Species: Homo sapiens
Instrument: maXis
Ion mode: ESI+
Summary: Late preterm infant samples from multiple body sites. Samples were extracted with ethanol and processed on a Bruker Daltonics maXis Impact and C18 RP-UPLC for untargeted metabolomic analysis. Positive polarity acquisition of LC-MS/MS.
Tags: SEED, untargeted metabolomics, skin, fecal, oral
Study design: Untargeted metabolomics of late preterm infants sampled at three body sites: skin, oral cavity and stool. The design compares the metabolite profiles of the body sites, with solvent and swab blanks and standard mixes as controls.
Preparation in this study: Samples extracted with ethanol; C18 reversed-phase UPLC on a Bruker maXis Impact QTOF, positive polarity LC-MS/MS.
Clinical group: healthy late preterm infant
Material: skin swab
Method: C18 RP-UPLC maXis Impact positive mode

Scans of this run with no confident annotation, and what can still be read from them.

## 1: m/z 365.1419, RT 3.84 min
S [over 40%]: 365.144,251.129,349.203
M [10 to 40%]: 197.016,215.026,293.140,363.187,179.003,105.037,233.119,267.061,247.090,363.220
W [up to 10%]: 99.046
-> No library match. No confident formula. By mass alone: 99.046 C5H7O2+.

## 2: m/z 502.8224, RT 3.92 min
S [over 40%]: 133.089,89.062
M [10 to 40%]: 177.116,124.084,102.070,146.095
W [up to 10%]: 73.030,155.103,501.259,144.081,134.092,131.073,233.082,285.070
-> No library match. No confident formula. By mass alone: 73.030 C3H5O2+.

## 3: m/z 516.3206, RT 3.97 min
S [over 40%]: 133.088,89.062 [C4H9O2+]
M [10 to 40%]: 124.082,177.114 [C8H17O4+],305.144,102.069,80.057,513.281,233.078,277.101,155.104,513.780,166.096,144.080 [C10H10N+]
-> Ion formula probably C26H46NO9+. A better scan would help confirm this. (p = 0.71)

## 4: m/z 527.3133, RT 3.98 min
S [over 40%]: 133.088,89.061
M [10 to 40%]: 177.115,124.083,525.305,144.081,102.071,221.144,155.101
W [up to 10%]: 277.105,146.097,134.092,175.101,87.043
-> Ion formula probably C24H47O12+. A better scan would help confirm this. Much of the strong signal is not assigned to this ion.

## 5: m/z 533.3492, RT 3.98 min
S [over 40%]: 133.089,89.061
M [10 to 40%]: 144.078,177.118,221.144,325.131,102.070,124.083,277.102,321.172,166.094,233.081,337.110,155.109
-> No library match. No confident formula. By mass alone: 89.061 C4H9O2+. Often a marker: 89.061 (polyethylene glycol unit); isomers are possible.

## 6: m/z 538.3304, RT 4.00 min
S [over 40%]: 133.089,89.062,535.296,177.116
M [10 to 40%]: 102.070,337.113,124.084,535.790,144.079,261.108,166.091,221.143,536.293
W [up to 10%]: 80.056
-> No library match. No confident formula.

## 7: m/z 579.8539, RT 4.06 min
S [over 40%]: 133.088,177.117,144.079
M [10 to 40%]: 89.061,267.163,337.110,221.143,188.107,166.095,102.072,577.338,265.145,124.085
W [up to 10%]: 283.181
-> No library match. No confident formula. By mass alone: 89.061 C4H9O2+. Often a marker: 89.061 (polyethylene glycol unit); isomers are possible.

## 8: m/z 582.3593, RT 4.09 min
S [over 40%]: 133.089,89.063,267.161 [C15H23O4+],337.111
M [10 to 40%]: 177.118,124.083,579.343,102.069,580.328,579.812,265.141,166.093,144.080 [C10H10N+],155.101
-> Ion formula probably C38H48NO4+. Another ion of the same compound would help confirm this. (p = 0.71)

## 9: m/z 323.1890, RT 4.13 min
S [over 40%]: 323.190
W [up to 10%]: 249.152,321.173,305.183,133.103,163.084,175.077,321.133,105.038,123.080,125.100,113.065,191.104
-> Ion formula probably C18H27O5+. A better scan would help confirm this.

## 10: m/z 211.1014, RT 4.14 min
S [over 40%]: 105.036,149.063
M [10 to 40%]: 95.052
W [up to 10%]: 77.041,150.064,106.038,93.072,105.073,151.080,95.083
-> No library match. Tentative formulas, best first: C8H19O4S+, score 0.12.

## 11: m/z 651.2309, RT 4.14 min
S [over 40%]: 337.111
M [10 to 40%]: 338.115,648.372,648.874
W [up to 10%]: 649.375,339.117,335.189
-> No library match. Tentative formulas, best first: C31H39O15+, score 0.19.

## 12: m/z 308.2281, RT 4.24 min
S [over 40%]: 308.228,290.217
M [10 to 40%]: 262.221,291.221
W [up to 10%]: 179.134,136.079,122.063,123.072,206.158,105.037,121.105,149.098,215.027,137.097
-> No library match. No confident formula. Mass differences fit H2O to 290.217, CH2O2 to 262.221.

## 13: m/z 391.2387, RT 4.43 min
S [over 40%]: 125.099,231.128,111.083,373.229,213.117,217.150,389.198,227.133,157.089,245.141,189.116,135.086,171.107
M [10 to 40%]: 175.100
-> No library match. No confident formula. Mass differences fit H2O to 373.229. By mass alone: 111.083 C7H11O+.

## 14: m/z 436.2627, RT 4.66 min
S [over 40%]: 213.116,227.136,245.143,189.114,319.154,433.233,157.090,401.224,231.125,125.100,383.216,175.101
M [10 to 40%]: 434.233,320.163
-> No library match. No confident formula. Mass differences fit H2O + NH3 to 401.224.

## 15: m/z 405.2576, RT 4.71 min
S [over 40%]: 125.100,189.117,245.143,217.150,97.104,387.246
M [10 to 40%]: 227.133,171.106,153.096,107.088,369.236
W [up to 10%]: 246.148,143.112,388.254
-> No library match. No confident formula. Mass differences fit H2O to 387.246, 2 H2O to 369.236.
